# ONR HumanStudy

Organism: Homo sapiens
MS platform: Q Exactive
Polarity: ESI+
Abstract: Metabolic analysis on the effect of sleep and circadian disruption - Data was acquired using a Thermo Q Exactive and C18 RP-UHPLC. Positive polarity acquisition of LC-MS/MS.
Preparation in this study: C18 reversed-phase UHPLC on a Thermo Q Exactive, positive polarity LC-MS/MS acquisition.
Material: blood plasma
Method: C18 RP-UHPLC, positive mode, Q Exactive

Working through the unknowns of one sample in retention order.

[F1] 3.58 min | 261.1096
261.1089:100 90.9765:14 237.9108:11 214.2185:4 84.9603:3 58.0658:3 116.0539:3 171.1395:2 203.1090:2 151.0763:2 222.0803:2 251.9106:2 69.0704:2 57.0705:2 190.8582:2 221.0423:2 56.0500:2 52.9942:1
Reads as inorganic or metal-containing ion. A better scan would help confirm this. (p = 0.76)

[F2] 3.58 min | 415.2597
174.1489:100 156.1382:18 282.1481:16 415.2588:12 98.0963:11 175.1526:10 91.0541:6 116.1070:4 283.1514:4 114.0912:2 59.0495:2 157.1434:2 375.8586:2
Small ions: 98.0963 C6H12N+, 91.0541 C7H7+.

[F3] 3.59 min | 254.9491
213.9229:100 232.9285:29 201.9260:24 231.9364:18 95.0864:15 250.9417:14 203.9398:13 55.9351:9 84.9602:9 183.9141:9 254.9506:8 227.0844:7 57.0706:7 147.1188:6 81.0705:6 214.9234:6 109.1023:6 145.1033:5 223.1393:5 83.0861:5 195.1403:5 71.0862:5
Reads as inorganic or metal-containing ion. (p = 0.80)

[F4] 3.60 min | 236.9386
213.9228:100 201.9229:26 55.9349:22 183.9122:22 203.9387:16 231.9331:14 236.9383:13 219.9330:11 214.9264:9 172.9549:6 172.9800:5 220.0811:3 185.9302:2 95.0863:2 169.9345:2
Reads as inorganic or metal-containing ion. (p = 0.80)

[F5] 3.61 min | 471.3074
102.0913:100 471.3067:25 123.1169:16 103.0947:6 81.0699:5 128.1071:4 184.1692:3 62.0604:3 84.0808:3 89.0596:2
Best ion formula, uncertain: C24H43N2O7+. (p = 0.80).
Peak formulas, by exact mass: 471.3067 C24H43N2O7+ precursor | 128.1071 C7H14NO+ | 123.1169 C9H15+ | 102.0913 C5H12NO+ | 81.0699 C6H9+

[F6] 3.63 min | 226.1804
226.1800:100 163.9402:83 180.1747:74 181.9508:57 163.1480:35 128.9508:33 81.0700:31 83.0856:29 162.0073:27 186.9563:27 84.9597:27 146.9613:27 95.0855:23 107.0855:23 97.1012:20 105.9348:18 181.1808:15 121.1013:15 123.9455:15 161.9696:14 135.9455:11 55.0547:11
The ion is C13H24NO2+. A better scan would help confirm this.

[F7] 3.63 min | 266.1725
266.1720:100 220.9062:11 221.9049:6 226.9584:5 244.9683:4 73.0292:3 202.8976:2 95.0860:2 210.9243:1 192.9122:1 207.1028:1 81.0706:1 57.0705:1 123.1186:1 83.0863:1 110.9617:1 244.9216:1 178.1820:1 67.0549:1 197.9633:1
The ion is C13H25NNaO3+. This ion alone may not settle the call.

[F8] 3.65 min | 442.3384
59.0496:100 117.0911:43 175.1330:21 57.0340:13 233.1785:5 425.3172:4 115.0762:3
[M+NH4]+ of C21H44O8, probably PPG (7), CC(O)COC(C)COC(C)COC(C)COC(C)COC(C)COC(C)CO. Likely class: Organooxygen compounds. (p = 0.86).
Peak formulas, by exact mass: 175.1330 C9H19O3+ | 117.0911 C6H13O2+ | 59.0496 C3H7O+ | 57.0340 C3H5O+
Possible structures for C21H44O8 [M+NH4]+ (probability): PPG (7), CC(O)COC(C)COC(C)COC(C)COC(C)COC(C)COC(C)CO: 0.86 | CC(O)COCC(C)OCC(C)OCC(C)OCC(C)OCC(C)OCC(C)O: 0.03 | something else: 0.11

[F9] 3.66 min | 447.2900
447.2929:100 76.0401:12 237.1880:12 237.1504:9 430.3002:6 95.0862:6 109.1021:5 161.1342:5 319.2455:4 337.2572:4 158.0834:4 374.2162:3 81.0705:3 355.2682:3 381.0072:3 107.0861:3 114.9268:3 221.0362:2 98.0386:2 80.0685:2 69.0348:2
Best ion formula, uncertain: C21H44NaO8+. This ion alone may not settle the call.

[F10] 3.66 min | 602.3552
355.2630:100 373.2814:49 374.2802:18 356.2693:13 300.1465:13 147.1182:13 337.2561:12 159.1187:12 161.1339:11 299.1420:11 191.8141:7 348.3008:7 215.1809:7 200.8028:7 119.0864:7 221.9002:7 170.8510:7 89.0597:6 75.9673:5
Small ions: 119.0864 C9H11+, 89.0597 C4H9O2+.

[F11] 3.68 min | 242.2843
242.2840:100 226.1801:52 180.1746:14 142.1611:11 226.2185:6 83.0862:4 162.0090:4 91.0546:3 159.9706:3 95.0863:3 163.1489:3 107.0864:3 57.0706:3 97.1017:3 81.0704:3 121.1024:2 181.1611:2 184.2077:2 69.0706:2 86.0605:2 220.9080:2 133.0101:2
The ion is C16H36N+. A better scan would help confirm this.

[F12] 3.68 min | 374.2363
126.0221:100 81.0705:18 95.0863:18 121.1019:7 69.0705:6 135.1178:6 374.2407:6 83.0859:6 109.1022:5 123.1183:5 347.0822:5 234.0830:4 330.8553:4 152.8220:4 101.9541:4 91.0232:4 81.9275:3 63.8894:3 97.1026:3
Tentative formulas, best first: C19H36NO4S+ (score 0.63, explains 61%). Top candidate: [M+H]+ of C19H35NO4S. Under C19H36NO4S+: fragment formulas: 135.1178 C10H15+, 126.0221 C2H8NO3S+, 121.1019 C9H13+, 109.1022 C8H13+, 95.0863 C7H11+, 83.0859 C6H11+, 81.0705 C6H9+, 69.0705 C5H9+.

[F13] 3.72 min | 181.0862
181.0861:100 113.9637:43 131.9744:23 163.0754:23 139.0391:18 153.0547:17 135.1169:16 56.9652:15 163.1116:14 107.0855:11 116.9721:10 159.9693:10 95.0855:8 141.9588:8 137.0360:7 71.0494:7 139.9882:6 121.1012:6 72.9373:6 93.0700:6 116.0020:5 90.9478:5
C10H13O3+; most likely C10H12O3 as [M+H]+. No structure assigned.

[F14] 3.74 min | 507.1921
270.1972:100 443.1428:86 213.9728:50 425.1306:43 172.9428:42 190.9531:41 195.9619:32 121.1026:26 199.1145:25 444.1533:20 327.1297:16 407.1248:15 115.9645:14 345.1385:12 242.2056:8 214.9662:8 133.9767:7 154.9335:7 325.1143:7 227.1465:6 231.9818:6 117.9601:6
Losses from the precursor: C6H10O5 to 345.1385, C6H12O6 to 327.1297.

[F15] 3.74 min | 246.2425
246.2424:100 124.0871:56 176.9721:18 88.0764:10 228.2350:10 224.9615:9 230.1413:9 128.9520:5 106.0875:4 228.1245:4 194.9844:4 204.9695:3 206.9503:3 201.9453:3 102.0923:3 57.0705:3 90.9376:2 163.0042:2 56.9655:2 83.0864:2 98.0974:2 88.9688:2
Best ion formula, uncertain: C14H32NO2+.

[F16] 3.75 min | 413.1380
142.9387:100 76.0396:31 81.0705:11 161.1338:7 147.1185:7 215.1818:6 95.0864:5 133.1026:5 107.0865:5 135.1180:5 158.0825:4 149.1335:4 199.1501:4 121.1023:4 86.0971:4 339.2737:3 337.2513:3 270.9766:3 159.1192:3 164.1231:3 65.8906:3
Small ions: 95.0864 C7H11+, 81.0705 C6H9+, 76.0396 C2H6NO2+.

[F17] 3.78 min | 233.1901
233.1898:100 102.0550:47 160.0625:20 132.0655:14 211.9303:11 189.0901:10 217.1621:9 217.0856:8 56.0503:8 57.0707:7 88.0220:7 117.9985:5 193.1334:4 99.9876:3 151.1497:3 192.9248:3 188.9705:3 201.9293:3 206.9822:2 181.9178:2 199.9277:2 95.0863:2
Small ions: 57.0707 C4H9+.

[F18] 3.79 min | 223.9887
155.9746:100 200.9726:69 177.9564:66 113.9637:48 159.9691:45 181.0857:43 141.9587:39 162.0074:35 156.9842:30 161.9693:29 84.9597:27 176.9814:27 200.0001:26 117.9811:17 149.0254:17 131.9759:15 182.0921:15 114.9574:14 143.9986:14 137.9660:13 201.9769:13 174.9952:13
Reads as inorganic or metal-containing ion. (p = 0.80)

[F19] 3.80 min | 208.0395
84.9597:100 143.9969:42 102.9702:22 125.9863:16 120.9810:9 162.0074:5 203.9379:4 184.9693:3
Probably not a sample metabolite as such: calcium adduct ion, CaC7H10N3O2+. (p = 0.80)

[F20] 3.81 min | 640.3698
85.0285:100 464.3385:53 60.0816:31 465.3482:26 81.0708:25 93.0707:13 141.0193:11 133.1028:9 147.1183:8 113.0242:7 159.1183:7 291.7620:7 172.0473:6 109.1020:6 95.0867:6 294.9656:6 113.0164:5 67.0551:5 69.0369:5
C33H54NO11+; most likely C33H53NO11 as [M+H]+. No structure assigned. (p = 0.70).
Peak formulas, by exact mass: 465.3482 C27H47NO5+• | 464.3385 C27H46NO5+ | 141.0193 C6H5O4+ | 113.0242 C5H5O3+ | 109.1020 C8H13+ | 95.0867 C7H11+ | 93.0707 C7H9+ | 85.0285 C4H5O2+ | 81.0708 C6H9+ | 67.0551 C5H7+ | 60.0816 C3H10N+

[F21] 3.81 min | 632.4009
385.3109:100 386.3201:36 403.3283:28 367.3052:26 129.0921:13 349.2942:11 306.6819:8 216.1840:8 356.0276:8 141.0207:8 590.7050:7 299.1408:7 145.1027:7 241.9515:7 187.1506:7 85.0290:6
Best ion formula, uncertain: C32H58NO11+. (p = 0.60).
Peak formulas, by exact mass: 386.3201 C26H42O2+• | 349.2942 C19H41O5+ | 299.1408 C22H19O+ | 129.0921 C7H13O2+ | 85.0290 C4H5O2+

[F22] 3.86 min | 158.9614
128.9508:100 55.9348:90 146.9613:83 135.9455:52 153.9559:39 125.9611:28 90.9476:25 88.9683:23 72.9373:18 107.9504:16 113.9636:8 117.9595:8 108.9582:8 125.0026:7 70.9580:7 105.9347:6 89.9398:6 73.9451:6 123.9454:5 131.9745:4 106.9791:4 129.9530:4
Reads as inorganic or metal-containing ion. (p = 0.80)
